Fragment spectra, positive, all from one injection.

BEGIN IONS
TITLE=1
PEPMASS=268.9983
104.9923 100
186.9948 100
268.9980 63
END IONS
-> Likely salt cluster ion: C6H9O6Na4+. (p = 0.97). Retention time: 0.4 min.

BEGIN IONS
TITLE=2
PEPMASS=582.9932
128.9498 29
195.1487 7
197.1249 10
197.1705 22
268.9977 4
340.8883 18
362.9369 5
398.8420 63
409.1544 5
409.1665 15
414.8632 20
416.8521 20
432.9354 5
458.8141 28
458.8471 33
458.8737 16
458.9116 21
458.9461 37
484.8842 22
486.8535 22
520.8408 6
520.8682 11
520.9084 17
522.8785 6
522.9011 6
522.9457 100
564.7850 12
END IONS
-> Reads as inorganic or metal-containing ion. (p = 0.65). Retention time: 0.5 min.

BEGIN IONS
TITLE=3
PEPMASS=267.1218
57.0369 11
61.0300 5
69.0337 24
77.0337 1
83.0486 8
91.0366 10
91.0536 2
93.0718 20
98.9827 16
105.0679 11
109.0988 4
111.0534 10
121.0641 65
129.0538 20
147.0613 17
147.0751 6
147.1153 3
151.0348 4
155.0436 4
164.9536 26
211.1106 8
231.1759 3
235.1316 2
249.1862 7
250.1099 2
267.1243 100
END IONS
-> Mass differences fit C6H10O4 to 121.0641, C6H10O5 to 105.0679. Low-mass fragments fit 69.0337 C4H5O+. Retention time: 0.6 min.

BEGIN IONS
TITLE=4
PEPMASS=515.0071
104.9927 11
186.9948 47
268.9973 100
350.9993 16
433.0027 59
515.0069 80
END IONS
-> Likely salt cluster ion: C12H18O12Na7+. (p = 0.92). Retention time: 0.4 min.

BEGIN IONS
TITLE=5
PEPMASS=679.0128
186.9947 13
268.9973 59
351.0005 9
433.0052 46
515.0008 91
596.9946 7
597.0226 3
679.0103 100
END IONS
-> Likely salt cluster ion: C16H24O16Na9+. (p = 0.87). Retention time: 0.4 min.

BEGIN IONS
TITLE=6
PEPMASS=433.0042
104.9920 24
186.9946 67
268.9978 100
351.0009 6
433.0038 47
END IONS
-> Likely salt cluster ion: C10H15O10Na6+. (p = 0.83). Retention time: 0.4 min.

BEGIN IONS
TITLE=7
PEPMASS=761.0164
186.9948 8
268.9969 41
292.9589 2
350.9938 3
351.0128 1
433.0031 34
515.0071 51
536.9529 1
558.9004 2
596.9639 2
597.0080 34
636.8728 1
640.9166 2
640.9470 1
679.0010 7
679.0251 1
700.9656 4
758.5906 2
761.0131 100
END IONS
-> Likely salt cluster ion: C18H27O18Na10+. (p = 0.86). Retention time: 0.4 min.

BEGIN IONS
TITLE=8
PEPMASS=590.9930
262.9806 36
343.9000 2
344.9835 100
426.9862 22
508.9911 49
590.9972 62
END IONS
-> Reads as inorganic or metal-containing ion. (p = 0.80). Retention time: 0.4 min.

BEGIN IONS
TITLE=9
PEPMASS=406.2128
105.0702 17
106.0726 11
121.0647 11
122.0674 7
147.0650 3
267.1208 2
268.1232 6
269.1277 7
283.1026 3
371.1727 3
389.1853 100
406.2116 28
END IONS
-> Tentative composition C22H30NO6+. The selected precursor is its M+2 isotope peak. Retention time: 0.6 min.

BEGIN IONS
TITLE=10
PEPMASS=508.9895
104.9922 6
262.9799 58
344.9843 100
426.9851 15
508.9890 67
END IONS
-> Reads as inorganic or metal-containing ion. (p = 0.80). Retention time: 0.4 min.

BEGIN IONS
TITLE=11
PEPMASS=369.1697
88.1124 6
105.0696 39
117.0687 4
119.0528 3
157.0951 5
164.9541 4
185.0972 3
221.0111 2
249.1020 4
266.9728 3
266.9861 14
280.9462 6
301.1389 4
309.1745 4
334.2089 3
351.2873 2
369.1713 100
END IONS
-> Low-mass fragments fit 117.0687 C9H9+, 105.0696 C8H9+, 88.1124 C5H14N+. Retention time: 0.6 min.

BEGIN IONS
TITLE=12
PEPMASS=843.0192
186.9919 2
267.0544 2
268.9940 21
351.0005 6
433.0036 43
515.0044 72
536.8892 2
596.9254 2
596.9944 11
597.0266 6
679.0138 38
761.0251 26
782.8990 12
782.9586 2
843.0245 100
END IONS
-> Likely salt cluster ion: C20H30O20Na11+. (p = 0.83). Retention time: 0.4 min.

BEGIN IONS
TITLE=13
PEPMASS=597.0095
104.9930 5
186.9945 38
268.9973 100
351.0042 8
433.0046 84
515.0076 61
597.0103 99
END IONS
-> Likely salt cluster ion: C14H21O14Na8+. (p = 0.87). Retention time: 0.4 min.

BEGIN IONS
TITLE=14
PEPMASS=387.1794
105.0705 100 C8H9+
119.0491 3
121.0649 11 C8H9O+
147.0652 2
267.1235 5
281.1010 4 C14H17O6+
369.1699 3
387.1808 100 C22H27O6+ precursor
END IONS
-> Tentatively Cc1ccc(C2OC3COC(c4ccc(C)cc4)OC3C(C(O)CO)O2)cc1 (C22H26O6, [M+H]+). A better scan would help confirm this. (p = 0.51). Retention time: 0.5 min.
Ranked candidates for C22H26O6 [M+H]+: Cc1ccc(C2OC3COC(c4ccc(C)cc4)OC3C(C(O)CO)O2)cc1: 0.51 | Cc1ccccc1C1(C)OC2COC(c3ccccc3)OC2C(C(O)CO)O1: 0.04 | Cc1ccc(C2OCC(C3OC(c4ccc(C)cc4)OC3C(O)CO)O2)cc1: 0.04 | Cc1cccc(C2OC3COC(c4cccc(C)c4)OC3C(C(O)CO)O2)c1: 0.03 | not listed: 0.38

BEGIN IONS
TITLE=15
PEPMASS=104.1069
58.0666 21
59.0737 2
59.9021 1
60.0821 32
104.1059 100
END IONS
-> Ion formula C5H14NO+; adduct and structure open. May be an in-source fragment. Retention time: 0.4 min.

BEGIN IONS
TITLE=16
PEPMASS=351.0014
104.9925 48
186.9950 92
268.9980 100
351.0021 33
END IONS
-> Likely salt cluster ion: C8H12O8Na5+. (p = 0.88). Retention time: 0.4 min.

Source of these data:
Method: positive mode QTOF
Run type: standard
Material: lipid standards
Dataset: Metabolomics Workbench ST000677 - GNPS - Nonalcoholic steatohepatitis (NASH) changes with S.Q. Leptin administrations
Tags: Metabolomics Workbench, ST000677, MS analysis
